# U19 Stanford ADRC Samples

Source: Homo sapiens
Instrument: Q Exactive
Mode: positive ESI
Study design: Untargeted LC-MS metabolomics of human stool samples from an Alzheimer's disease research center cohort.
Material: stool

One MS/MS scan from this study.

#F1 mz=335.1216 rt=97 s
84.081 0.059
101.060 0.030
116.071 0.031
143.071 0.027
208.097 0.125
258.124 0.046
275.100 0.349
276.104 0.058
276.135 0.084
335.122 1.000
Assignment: C14H20N2NaO6+; most likely C14H20N2O6 as [M+Na]+. No structure assigned. This ion alone may not settle the call.
Peak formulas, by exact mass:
  m/z 84.081 C5H10N+
  m/z 101.060 C5H9O2+
  m/z 116.071 C5H10NO2+
  m/z 143.071 C7H11O3+
  m/z 208.097 C11H14NO3+
  m/z 275.100 C12H16N2NaO4+ (C2H4O2 lost)
  m/z 335.122 C14H20N2NaO6+ (precursor)
